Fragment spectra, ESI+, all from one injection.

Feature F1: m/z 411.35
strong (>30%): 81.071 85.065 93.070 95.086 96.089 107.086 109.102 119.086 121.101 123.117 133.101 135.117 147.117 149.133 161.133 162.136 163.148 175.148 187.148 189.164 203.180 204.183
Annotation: Small ions: 163.148 C12H19+, 161.133 C12H17+, 119.086 C9H11+, 109.102 C8H13+, 107.086 C8H11+, 95.086 C7H11+, 93.070 C7H9+, 85.065 C5H9O+, 81.071 C6H9+. It comes off at 5.6 min.

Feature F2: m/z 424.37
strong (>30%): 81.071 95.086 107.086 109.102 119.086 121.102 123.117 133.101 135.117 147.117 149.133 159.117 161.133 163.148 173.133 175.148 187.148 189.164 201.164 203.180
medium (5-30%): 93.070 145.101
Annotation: Small ions: 173.133 C13H17+, 163.148 C12H19+, 161.133 C12H17+, 159.117 C12H15+, 145.101 C11H13+, 119.086 C9H11+, 109.102 C8H13+, 107.086 C8H11+, 95.086 C7H11+, 93.070 C7H9+, 81.071 C6H9+. It comes off at 5.6 min.

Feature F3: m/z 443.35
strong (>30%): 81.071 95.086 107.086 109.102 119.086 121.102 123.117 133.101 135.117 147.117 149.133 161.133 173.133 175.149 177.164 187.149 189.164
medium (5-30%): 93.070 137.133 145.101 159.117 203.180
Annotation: Small ions: 173.133 C13H17+, 161.133 C12H17+, 159.117 C12H15+, 145.101 C11H13+, 137.133 C10H17+, 119.086 C9H11+, 109.102 C8H13+, 107.086 C8H11+, 95.086 C7H11+, 93.070 C7H9+, 81.071 C6H9+. It comes off at 5.6 min.

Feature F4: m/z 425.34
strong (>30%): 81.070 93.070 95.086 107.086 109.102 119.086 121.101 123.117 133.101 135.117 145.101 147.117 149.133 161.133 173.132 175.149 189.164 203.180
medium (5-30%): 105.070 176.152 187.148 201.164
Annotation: Small ions: 173.132 C13H17+, 161.133 C12H17+, 145.101 C11H13+, 119.086 C9H11+, 109.102 C8H13+, 107.086 C8H11+, 105.070 C8H9+, 95.086 C7H11+, 93.070 C7H9+, 81.070 C6H9+. It comes off at 5.6 min.

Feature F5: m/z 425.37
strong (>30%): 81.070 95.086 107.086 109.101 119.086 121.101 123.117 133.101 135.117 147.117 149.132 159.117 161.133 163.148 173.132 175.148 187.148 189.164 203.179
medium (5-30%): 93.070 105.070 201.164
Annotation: Small ions: 173.132 C13H17+, 163.148 C12H19+, 161.133 C12H17+, 159.117 C12H15+, 119.086 C9H11+, 109.101 C8H13+, 107.086 C8H11+, 105.070 C8H9+, 95.086 C7H11+, 93.070 C7H9+, 81.070 C6H9+. It comes off at 5.6 min.

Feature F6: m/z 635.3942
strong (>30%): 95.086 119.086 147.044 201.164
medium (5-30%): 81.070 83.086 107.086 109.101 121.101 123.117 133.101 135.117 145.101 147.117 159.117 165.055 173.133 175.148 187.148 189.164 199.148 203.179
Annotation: Small ions: 173.133 C13H17+, 159.117 C12H15+, 145.101 C11H13+, 119.086 C9H11+, 109.101 C8H13+, 107.086 C8H11+, 95.086 C7H11+, 83.086 C6H11+, 81.070 C6H9+. It comes off at 5.6 min.

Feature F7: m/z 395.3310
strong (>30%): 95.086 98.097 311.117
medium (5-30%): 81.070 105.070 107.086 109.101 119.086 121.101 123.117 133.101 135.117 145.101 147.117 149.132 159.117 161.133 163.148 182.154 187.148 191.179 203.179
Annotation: Small ions: 163.148 C12H19+, 161.133 C12H17+, 159.117 C12H15+, 145.101 C11H13+, 119.086 C9H11+, 109.101 C8H13+, 107.086 C8H11+, 105.070 C8H9+, 98.097 C6H12N+, 95.086 C7H11+, 81.070 C6H9+. It comes off at 5.7 min.

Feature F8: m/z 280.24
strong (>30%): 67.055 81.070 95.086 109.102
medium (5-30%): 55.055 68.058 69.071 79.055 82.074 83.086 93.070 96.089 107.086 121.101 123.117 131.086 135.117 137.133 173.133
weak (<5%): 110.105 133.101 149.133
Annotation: Small ions: 137.133 C10H17+, 109.102 C8H13+, 107.086 C8H11+, 95.086 C7H11+, 93.070 C7H9+, 83.086 C6H11+, 81.070 C6H9+, 79.055 C6H7+, 69.071 C5H9+, 67.055 C5H7+. It comes off at 5.7 min.

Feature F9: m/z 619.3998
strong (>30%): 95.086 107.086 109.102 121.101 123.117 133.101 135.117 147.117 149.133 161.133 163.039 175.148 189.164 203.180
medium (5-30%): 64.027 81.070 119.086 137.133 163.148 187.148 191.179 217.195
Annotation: Small ions: 163.148 C12H19+, 161.133 C12H17+, 137.133 C10H17+, 119.086 C9H11+, 109.102 C8H13+, 107.086 C8H11+, 95.086 C7H11+, 81.070 C6H9+. It comes off at 5.7 min.

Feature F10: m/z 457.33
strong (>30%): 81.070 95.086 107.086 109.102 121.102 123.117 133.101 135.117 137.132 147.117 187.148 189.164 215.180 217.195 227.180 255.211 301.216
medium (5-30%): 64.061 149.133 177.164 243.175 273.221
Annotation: Small ions: 137.132 C10H17+, 109.102 C8H13+, 107.086 C8H11+, 95.086 C7H11+, 81.070 C6H9+. It comes off at 5.7 min.

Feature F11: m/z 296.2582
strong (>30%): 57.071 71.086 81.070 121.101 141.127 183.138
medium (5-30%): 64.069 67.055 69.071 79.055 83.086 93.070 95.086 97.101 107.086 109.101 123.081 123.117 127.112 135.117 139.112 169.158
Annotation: Small ions: 139.112 C9H15O+, 127.112 C8H15O+, 123.081 C8H11O+, 109.101 C8H13+, 107.086 C8H11+, 97.101 C7H13+, 95.086 C7H11+, 93.070 C7H9+, 83.086 C6H11+, 81.070 C6H9+, 79.055 C6H7+, 71.086 C5H11+, 69.071 C5H9+, 67.055 C5H7+, 57.071 C4H9+. It comes off at 5.7 min.

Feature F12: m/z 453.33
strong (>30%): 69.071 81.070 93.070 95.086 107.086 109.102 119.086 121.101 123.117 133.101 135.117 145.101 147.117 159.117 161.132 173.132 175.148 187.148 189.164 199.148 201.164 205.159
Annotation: Small ions: 173.132 C13H17+, 161.132 C12H17+, 159.117 C12H15+, 145.101 C11H13+, 119.086 C9H11+, 109.102 C8H13+, 107.086 C8H11+, 95.086 C7H11+, 93.070 C7H9+, 81.070 C6H9+, 69.071 C5H9+. It comes off at 5.7 min.

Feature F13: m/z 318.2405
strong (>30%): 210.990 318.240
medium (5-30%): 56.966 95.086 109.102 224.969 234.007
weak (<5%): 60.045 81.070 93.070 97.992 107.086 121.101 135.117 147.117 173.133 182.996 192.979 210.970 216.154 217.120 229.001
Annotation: Small ions: 109.102 C8H13+, 95.086 C7H11+. It comes off at 5.7 min.

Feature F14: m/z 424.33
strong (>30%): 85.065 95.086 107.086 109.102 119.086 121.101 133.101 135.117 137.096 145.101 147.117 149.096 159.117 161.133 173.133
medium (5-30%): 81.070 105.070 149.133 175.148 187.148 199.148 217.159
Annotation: Ion formula probably C29H43O2+. The selected precursor is its M+1 isotope peak. It comes off at 5.7 min.

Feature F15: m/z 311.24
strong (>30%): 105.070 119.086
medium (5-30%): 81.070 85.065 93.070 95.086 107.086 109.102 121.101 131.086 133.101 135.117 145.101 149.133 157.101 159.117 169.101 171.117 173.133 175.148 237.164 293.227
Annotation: Small ions: 109.102 C8H13+, 107.086 C8H11+, 105.070 C8H9+, 95.086 C7H11+, 93.070 C7H9+, 85.065 C5H9O+, 81.070 C6H9+. It comes off at 5.7 min.

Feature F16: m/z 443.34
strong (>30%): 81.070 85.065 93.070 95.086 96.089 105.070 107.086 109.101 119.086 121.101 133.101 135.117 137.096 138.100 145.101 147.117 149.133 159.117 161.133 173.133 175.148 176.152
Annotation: Small ions: 173.133 C13H17+, 161.133 C12H17+, 159.117 C12H15+, 145.101 C11H13+, 137.096 C9H13O+, 119.086 C9H11+, 109.101 C8H13+, 107.086 C8H11+, 105.070 C8H9+, 95.086 C7H11+, 93.070 C7H9+, 85.065 C5H9O+, 81.070 C6H9+. It comes off at 5.7 min.

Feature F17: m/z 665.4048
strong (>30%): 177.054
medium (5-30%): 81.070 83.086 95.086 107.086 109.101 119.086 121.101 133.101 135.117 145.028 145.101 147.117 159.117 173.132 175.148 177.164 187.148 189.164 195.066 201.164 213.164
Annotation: Small ions: 173.132 C13H17+, 159.117 C12H15+, 145.101 C11H13+, 119.086 C9H11+, 109.101 C8H13+, 107.086 C8H11+, 95.086 C7H11+, 83.086 C6H11+, 81.070 C6H9+. It comes off at 5.7 min.

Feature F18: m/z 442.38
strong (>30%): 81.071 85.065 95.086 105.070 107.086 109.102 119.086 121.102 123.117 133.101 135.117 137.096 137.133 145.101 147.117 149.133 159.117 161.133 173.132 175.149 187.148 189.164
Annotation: Small ions: 173.132 C13H17+, 161.133 C12H17+, 159.117 C12H15+, 145.101 C11H13+, 137.133 C10H17+, 137.096 C9H13O+, 119.086 C9H11+, 109.102 C8H13+, 107.086 C8H11+, 105.070 C8H9+, 95.086 C7H11+, 85.065 C5H9O+, 81.071 C6H9+. It comes off at 5.7 min.

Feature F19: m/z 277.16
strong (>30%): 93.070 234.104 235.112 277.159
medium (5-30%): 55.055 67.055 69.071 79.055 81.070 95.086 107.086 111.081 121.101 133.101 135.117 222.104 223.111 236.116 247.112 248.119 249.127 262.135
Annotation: Small ions: 111.081 C7H11O+, 107.086 C8H11+, 95.086 C7H11+, 93.070 C7H9+, 81.070 C6H9+, 79.055 C6H7+, 69.071 C5H9+, 67.055 C5H7+. It comes off at 5.8 min.

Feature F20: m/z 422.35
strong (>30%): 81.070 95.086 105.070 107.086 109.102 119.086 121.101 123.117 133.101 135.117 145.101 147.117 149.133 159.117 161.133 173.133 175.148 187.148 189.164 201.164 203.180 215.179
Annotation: Small ions: 173.133 C13H17+, 161.133 C12H17+, 159.117 C12H15+, 145.101 C11H13+, 119.086 C9H11+, 109.102 C8H13+, 107.086 C8H11+, 105.070 C8H9+, 95.086 C7H11+, 81.070 C6H9+. It comes off at 5.8 min.

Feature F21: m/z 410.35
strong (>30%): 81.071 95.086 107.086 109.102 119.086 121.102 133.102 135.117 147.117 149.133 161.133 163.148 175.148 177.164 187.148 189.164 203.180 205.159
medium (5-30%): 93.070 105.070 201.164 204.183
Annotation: Composition C29H45O+; not identified further. The selected precursor is its M+1 isotope peak. It comes off at 5.8 min.

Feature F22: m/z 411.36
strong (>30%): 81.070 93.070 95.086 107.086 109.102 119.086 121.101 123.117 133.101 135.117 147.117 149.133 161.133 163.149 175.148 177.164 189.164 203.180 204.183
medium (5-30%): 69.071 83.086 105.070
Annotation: Small ions: 163.149 C12H19+, 161.133 C12H17+, 119.086 C9H11+, 109.102 C8H13+, 107.086 C8H11+, 105.070 C8H9+, 95.086 C7H11+, 93.070 C7H9+, 83.086 C6H11+, 81.070 C6H9+, 69.071 C5H9+. It comes off at 5.8 min.

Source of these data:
Organism: Euphorbiaceae
Acquired on: Q-Exactive Plus
Preparation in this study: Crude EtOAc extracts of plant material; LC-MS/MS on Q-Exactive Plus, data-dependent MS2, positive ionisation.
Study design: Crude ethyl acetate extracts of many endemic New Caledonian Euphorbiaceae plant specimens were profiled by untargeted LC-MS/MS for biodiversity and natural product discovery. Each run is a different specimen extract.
Setting: New Caledonia
Extract: ethyl acetate
Method: Q-Exactive Plus, ddMS2, positive mode
Material: plant crude extract
Title: New Caledonian Euphorbiaceae part2
Accession: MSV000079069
